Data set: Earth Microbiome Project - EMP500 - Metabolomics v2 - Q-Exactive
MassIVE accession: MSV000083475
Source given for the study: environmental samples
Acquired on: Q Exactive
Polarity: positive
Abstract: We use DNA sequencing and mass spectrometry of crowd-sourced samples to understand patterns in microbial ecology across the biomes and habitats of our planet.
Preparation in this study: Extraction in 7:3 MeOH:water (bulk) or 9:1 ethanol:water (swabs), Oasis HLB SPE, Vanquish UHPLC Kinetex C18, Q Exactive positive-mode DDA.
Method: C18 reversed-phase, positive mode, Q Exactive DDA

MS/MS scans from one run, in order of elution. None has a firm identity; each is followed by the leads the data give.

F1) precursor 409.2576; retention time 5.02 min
{"ms2": [[67.055,10,"C5H7+"],[69.070,8,"C5H9+"],[79.054,11,"C6H7+"],[81.034,7,"C5H5O+"],[81.070,13,"C6H9+"],[91.054,9,"C7H7+"],[93.070,13,"C7H9+"],[95.049,8,"C6H7O+"],[95.086,13,"C7H11+"],[105.070,9,"C8H9+"],[107.085,8,"C8H11+"],[109.065,9,"C7H9O+"],[117.070,8,"C9H9+"],[119.085,7,"C9H11+"],[129.055,9,"C6H9O3+"],[131.086,9],[133.101,7],[409.257,100,"C23H37O6+ (precursor)"]]}
Best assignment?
Ion formula probably C23H37O6+. This scan alone may not settle the call.
Ranked candidates for C23H38O7 [M+H-H2O]+: 2-glyceryl-prostaglandin H2, CCCCCC(O)C=CC1C2CC(OO2)C1CC=CCCCC(=O)OC(CO)CO, p=5% | CCCCCC(O)C=CC1C2CC(OO2)C1CC=CCCCC(=O)OCC(O)CO, p=4% | CCCCCC(O)C=CC1OC2CC(O2)C1CC=CCCCC(=O)OC(CO)CO, p=3% | something else, p=88%

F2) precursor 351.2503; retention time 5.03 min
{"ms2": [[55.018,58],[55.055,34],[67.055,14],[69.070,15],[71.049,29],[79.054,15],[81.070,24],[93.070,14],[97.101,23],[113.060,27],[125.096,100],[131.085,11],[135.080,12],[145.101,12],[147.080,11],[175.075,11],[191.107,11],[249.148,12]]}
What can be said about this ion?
Small ions: 125.096 C8H13O+, 113.060 C6H9O2+, 97.101 C7H13+, 93.070 C7H9+, 81.070 C6H9+, 79.054 C6H7+, 71.049 C4H7O+, 69.070 C5H9+, 67.055 C5H7+, 55.055 C4H7+, 55.018 C3H3O+. Tentative formulas, best first: C19H36NaO4+ (score 0.11, explains 96%).

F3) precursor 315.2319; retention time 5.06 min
{"ms2": [[79.054,43,"C6H7+"],[81.070,56,"C6H9+"],[91.054,39,"C7H7+"],[93.070,43,"C7H9+"],[105.070,45,"C8H9+"],[107.086,37,"C8H11+"],[117.070,52,"C9H9+ (loss of C12H22O2)"],[129.070,50,"C10H9+ (loss of C11H22O2)"],[131.086,68],[143.086,50,"C11H11+ (loss of C10H20O2)"],[145.101,58],[147.080,39,"C10H11O+ (loss of C11H20O)"],[149.096,47,"C10H13O+ (loss of C11H18O)"],[157.101,37,"C12H13+ (loss of C9H18O2)"],[159.117,43,"C12H15+ (loss of C9H16O2)"],[187.112,40,"C13H15O+ (loss of C8H16O)"],[297.185,100],[315.232,61,"C21H31O2+ (precursor)"]]}
Identity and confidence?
Ion formula C21H31O2+; adduct and structure open.

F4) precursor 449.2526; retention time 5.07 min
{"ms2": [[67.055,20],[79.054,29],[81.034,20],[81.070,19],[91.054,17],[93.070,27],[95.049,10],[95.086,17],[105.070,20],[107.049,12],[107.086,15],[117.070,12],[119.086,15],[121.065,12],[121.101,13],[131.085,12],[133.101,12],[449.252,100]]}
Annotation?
Small ions: 121.065 C8H9O+, 119.086 C9H11+, 117.070 C9H9+, 107.086 C8H11+, 107.049 C7H7O+, 105.070 C8H9+, 95.086 C7H11+, 95.049 C6H7O+, 93.070 C7H9+, 91.054 C7H7+, 81.070 C6H9+, 81.034 C5H5O+, 79.054 C6H7+, 67.055 C5H7+. Commonly read as 91.054 (benzyl or tropylium), though other structures fit. Tentative formulas, best first: C25H37O7+ (score 0.49, explains 100%).

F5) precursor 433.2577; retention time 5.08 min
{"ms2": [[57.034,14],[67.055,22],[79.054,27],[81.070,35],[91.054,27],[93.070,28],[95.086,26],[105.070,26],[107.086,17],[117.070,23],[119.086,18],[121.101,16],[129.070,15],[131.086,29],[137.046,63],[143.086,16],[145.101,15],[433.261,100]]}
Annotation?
Small ions: 143.086 C11H11+, 137.046 C5H5N4O+, 129.070 C10H9+, 119.086 C9H11+, 117.070 C9H9+, 107.086 C8H11+, 105.070 C8H9+, 95.086 C7H11+, 93.070 C7H9+, 91.054 C7H7+, 81.070 C6H9+, 79.054 C6H7+, 67.055 C5H7+, 57.034 C3H5O+. Commonly read as 91.054 (benzyl or tropylium), though other structures fit.

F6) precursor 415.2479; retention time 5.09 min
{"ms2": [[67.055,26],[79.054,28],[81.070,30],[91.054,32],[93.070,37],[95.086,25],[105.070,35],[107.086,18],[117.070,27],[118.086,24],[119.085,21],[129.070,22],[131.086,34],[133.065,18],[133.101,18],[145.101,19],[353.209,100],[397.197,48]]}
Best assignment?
Small ions: 129.070 C10H9+, 118.086 C5H12NO2+, 117.070 C9H9+, 107.086 C8H11+, 105.070 C8H9+, 95.086 C7H11+, 93.070 C7H9+, 91.054 C7H7+, 81.070 C6H9+, 79.054 C6H7+, 67.055 C5H7+. Commonly read as 91.054 (benzyl or tropylium), though other structures fit.

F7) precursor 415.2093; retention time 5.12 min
{"ms2": [[67.055,11,"C5H7+"],[79.054,13,"C6H7+"],[81.070,14,"C6H9+"],[91.054,17,"C7H7+"],[93.070,16,"C7H9+"],[95.086,10,"C7H11+"],[105.070,18,"C8H9+"],[107.086,8,"C8H11+"],[109.065,8,"C7H9O+"],[117.070,14,"C9H9+"],[118.086,16],[119.085,11,"C9H11+"],[129.070,9,"C10H9+"],[131.086,19],[143.085,9,"C11H11+"],[353.209,39,"C21H30NaO3+ (loss of CH2O3)"],[397.198,20,"C22H30NaO5+ (loss of H2O)"],[415.207,100,"C22H32NaO6+ (precursor)"]]}
What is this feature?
Ion C22H32NaO6+, likely [M+Na]+ of C22H32O6; structure open.
Ranked candidates for C22H32O6 [M+Na]+: Blinin, CC(=O)OCC12CCC(C)C(C)(CCC3=CC(=O)OC3)C1CC(O)C=C2CO, p=34% | Ajugarin II, CC(=O)OCC12C(O)CC(C)C(C)(CCC3=CC(=O)OC3)C1CCCC21CO1, p=4% | something else, p=62%

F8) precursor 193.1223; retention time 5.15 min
{"ms2": [[79.054,19,"C6H7+ (loss of C6H10O2)"],[91.054,41,"C7H7+ (loss of C5H10O2)"],[93.070,27,"C7H9+ (loss of C5H8O2)"],[95.049,42,"C6H7O+ (loss of C6H10O)"],[105.070,46,"C8H9+ (loss of C4H8O2)"],[109.065,22,"C7H9O+ (loss of C5H8O)"],[111.044,27,"C6H7O2+ (loss of C6H10)"],[119.086,39,"C9H11+ (loss of C3H6O2)"],[129.070,19,"C10H9+ (loss of C2H8O2)"],[133.065,31,"C9H9O+ (loss of C3H8O)"],[133.101,77],[135.080,25],[147.080,24,"C10H11O+ (loss of C2H6O)"],[147.117,33,"C11H15+ (loss of CH2O2)"],[151.112,32,"C10H15O+ (loss of C2H2O)"],[157.101,19,"C12H13+ (loss of 2 H2O)"],[175.112,35,"C12H15O+ (loss of H2O)"],[193.122,100,"C12H17O2+ (precursor)"]]}
What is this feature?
[M+H-H2O]+ of C12H18O3; probably Jasmonic acid, CCC=CCC1C(=O)CCC1CC(=O)O or a near isomer.
Ranked candidates for C12H18O3 [M+H-H2O]+: Jasmonic acid, CCC=CCC1C(=O)CCC1CC(=O)O, p=11% | something else, p=89%
